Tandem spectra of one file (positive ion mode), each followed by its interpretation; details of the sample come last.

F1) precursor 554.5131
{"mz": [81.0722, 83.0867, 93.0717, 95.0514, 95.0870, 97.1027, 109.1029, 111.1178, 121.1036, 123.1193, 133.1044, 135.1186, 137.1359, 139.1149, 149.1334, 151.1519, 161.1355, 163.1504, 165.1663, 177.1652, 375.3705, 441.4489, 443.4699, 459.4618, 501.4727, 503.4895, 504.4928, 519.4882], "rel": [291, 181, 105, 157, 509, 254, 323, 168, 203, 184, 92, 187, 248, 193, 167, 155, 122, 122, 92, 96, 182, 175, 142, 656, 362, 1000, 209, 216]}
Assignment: The ion is C34H68NO4+. It comes off at 18.9 min.

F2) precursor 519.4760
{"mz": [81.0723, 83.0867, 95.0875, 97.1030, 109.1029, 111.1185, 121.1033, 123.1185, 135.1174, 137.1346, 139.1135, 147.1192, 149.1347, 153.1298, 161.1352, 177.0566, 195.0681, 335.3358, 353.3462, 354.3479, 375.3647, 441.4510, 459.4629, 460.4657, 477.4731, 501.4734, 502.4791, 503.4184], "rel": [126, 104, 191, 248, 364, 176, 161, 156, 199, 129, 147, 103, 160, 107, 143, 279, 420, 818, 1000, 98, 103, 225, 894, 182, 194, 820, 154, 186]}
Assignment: Small ions: 111.1185 C8H15+, 83.0867 C6H11+. It comes off at 18.9 min.

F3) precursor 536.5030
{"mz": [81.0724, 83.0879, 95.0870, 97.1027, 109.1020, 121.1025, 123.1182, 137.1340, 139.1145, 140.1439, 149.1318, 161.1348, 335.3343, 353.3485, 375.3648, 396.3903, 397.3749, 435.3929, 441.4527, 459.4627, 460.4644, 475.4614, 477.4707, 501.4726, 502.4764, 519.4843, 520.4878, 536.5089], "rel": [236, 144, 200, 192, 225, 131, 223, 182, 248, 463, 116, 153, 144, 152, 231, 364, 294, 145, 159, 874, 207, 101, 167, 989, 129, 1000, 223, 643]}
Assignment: The ion is C34H66NO3+. This ion alone may not settle the call. It comes off at 19.0 min.

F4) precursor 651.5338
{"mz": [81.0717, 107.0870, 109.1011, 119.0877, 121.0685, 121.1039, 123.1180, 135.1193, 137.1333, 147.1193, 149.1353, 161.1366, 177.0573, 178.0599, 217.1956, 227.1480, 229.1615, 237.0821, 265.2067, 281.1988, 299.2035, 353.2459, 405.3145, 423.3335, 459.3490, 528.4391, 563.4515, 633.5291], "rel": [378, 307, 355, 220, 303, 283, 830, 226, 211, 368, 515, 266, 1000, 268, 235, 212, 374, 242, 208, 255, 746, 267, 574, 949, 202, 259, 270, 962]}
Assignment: Small ions: 137.1333 C10H17+, 107.0870 C8H11+. It comes off at 19.0 min.

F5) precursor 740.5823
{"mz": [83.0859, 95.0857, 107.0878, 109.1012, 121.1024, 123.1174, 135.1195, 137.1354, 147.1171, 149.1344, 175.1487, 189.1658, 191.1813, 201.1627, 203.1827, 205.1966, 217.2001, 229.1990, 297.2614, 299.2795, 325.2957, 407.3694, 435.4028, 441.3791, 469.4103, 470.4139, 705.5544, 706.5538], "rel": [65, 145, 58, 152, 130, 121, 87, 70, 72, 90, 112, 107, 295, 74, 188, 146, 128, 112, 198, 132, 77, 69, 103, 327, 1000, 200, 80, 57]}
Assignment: Small ions: 83.0859 C6H11+. It comes off at 19.0 min.

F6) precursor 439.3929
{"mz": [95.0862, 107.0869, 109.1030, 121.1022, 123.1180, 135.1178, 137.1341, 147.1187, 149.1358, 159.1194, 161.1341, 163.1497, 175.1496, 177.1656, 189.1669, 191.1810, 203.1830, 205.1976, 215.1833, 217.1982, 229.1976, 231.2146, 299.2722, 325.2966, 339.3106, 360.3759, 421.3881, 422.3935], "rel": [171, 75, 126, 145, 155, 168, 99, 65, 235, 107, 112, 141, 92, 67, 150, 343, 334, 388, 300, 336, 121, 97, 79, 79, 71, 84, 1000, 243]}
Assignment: Ion formula probably C31H51O+. Possibly formed in the source. It comes off at 19.0 min.

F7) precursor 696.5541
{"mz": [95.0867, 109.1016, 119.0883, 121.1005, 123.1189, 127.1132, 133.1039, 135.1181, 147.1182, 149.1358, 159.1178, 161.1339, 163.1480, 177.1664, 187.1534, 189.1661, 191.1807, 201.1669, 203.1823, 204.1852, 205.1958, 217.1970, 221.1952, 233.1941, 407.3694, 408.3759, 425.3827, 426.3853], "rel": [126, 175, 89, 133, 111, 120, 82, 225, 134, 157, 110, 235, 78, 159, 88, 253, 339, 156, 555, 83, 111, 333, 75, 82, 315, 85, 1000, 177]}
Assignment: Small ions: 127.1132 C8H15O+, 109.1016 C8H13+, 95.0867 C7H11+. It comes off at 19.0 min.

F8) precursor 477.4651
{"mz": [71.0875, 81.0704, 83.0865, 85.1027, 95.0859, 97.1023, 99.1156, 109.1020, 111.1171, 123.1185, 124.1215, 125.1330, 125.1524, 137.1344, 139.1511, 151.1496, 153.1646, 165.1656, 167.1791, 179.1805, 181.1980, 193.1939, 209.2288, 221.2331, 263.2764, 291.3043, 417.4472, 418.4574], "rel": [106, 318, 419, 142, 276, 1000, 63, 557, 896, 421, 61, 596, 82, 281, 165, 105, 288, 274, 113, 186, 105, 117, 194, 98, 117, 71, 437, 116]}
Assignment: Neutral losses: C2H4O2 to 417.4472. Tentative formulas, best first: C32H61O2+ 0.67. Assuming C32H61O2+: peaks explained: 417.4472 C30H57+, 291.3043 C21H39+, 193.1939 C14H25+, 179.1805 C13H23+, 167.1791 C12H23+, 153.1646 C11H21+, 151.1496 C11H19+, 125.1330 C9H17+, 111.1171 C8H15+, 109.1020 C8H13+, 99.1156 C7H15+, 97.1023 C7H13+, 95.0859 C7H11+, 85.1027 C6H13+, 83.0865 C6H11+, 81.0704 C6H9+. It comes off at 19.0 min.

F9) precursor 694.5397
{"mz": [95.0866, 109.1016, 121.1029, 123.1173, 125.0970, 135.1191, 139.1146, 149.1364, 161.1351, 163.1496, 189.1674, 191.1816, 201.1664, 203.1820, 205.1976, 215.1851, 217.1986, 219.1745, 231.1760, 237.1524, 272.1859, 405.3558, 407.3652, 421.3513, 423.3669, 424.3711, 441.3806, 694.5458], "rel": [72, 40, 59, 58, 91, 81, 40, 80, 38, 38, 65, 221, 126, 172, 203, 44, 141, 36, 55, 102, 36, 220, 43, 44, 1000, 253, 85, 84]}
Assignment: Ion formula probably C44H72NO5+. It comes off at 19.1 min.
Fragment ions: m/z 95.0866 C7H11+; m/z 125.0970 C8H13O+; m/z 231.1760 C16H23O+; m/z 405.3558 C23H49O5+; m/z 407.3652 C30H47+; m/z 694.5458 C44H72NO5+ precursor

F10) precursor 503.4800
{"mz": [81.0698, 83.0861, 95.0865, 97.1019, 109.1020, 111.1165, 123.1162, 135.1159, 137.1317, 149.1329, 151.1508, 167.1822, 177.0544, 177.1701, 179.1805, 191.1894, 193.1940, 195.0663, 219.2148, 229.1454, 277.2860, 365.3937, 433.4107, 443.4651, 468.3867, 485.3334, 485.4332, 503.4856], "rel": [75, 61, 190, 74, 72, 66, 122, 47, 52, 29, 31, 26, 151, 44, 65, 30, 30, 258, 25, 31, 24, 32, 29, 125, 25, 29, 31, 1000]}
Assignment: Small ions: 111.1165 C8H15+, 109.1020 C8H13+, 97.1019 C7H13+, 95.0865 C7H11+, 83.0861 C6H11+. It comes off at 19.1 min.

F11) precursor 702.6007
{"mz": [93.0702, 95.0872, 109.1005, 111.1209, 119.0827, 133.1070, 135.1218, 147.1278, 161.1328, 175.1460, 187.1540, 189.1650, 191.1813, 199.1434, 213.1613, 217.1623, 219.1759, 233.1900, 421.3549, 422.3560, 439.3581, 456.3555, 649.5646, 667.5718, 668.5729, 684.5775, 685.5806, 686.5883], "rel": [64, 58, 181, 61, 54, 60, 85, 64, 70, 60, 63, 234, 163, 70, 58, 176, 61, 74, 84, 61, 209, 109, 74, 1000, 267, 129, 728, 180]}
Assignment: Ion formula probably C44H80NO5+. This scan alone may not settle the call. It comes off at 19.1 min.
Possible structures (probability): Aramchol, CCCCCCCCCCCCCCCCCCCC(=O)NC1CCC2(C)C(C1)CC(O)C1C2CC(O)C2(C)C(C(C)CCC(=O)O)CCC12 as [M+H]+, p=0.17; Iristectorene B, CCCCCCCCCCCCCC(=O)OCCCC1C(=C(C)C=O)CCC(C)(O)C1(C)CCC=C(C)C(O)CC=C(C)CCC=C(C)C as [M+NH4]+, p=0.07; none of these, p=0.76
Fragment ions: m/z 93.0702 C7H9+; m/z 95.0872 C7H11+; m/z 109.1005 C8H13+; m/z 189.1650 C14H21+; m/z 191.1813 C14H23+; m/z 213.1613 C16H21+; m/z 219.1759 C15H23O+; m/z 233.1900 C16H25O+; m/z 667.5718 C44H75O4+ loss of H2O + NH3; m/z 685.5806 C44H77O5+ loss of NH3

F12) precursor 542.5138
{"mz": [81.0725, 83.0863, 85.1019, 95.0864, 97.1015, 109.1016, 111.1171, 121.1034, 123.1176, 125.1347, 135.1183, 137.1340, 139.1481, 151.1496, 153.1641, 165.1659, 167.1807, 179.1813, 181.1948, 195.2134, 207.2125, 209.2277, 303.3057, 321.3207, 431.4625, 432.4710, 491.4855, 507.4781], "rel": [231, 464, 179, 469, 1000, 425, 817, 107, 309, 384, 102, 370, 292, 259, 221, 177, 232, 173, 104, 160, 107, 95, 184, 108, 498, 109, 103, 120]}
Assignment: C33H68NO4+; most likely C33H64O4 as [M+NH4]+. No structure assigned. It comes off at 19.1 min.
Fragment ions: m/z 83.0863 C6H11+; m/z 85.1019 C6H13+; m/z 95.0864 C7H11+; m/z 97.1015 C7H13+; m/z 109.1016 C8H13+; m/z 111.1171 C8H15+; m/z 137.1340 C10H17+; m/z 139.1481 C10H19+; m/z 151.1496 C11H19+; m/z 153.1641 C11H21+; m/z 167.1807 C12H23+; m/z 181.1948 C13H25+; m/z 207.2125 C15H27+; m/z 209.2277 C15H29+; m/z 431.4625 C31H59+; m/z 507.4781 C33H63O3+ loss of H2O + NH3

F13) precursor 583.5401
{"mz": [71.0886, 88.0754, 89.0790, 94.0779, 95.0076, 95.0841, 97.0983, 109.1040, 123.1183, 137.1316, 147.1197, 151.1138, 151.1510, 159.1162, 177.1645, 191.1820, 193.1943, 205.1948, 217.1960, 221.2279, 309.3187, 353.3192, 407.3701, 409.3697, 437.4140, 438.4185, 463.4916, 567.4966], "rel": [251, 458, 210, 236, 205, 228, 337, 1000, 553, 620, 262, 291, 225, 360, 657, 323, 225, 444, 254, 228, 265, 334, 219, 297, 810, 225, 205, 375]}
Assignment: The ion is C35H71N2O4+. This ion alone may not settle the call. It comes off at 19.2 min.
Fragment ions: m/z 88.0754 C4H10NO+; m/z 95.0841 C7H11+; m/z 137.1316 C10H17+; m/z 177.1645 C13H21+; m/z 193.1943 C14H25+; m/z 205.1948 C15H25+; m/z 217.1960 C16H25+; m/z 221.2279 C16H29+; m/z 353.3192 C21H41N2O2+; m/z 409.3697 C26H49O3+; m/z 463.4916 C32H63O+

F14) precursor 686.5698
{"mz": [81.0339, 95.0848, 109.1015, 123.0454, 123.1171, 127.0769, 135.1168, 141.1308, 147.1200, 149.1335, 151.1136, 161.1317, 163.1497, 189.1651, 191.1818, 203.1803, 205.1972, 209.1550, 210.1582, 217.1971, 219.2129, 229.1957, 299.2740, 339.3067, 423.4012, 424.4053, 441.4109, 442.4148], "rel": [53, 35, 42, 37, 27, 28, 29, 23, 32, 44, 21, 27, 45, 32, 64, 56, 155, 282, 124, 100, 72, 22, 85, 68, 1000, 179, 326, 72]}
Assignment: Ion formula probably C43H76NO5+. It comes off at 19.2 min.
Fragment ions: m/z 81.0339 C5H5O+; m/z 109.1015 C8H13+; m/z 203.1803 C15H23+; m/z 209.1550 C13H21O2+; m/z 217.1971 C16H25+; m/z 219.2129 C16H27+; m/z 299.2740 C22H35+; m/z 339.3067 C25H39+; m/z 423.4012 C31H51+; m/z 441.4109 C31H53O+

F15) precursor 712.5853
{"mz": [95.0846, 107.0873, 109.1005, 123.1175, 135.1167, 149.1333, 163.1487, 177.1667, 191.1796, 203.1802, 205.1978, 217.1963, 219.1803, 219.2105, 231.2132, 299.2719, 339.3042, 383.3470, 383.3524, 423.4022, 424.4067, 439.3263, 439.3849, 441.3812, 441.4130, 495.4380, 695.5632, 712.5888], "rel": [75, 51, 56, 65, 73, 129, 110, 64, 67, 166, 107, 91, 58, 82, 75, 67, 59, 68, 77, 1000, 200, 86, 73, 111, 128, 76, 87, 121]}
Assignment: Tentative formulas, best first: C45H78NO5+ 0.54. Top candidate: [M+NH4]+ of C45H74O5. Assuming C45H78NO5+: peaks explained: 695.5632 C45H75O5+, 495.4380 C31H59O4+, 441.4130 C31H53O+, 423.4022 C31H51+, 383.3524 C24H47O3+, 383.3470 C24H47O3+, 339.3042 C25H39+, 299.2719 C22H35+, 219.2105 C16H27+, 217.1963 C16H25+, 203.1802 C15H23+, 191.1796 C14H23+, 109.1005 C8H13+, 95.0846 C7H11+. It comes off at 19.2 min.

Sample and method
Source given for the study: eudicotyledons
MS platform: Maxis II q-TOF
Preparation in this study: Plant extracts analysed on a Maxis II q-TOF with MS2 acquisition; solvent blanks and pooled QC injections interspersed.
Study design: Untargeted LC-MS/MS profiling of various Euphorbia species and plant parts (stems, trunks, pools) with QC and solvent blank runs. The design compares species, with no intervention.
Project: Various plant parts
Tags: Euphorbia, LC-MS
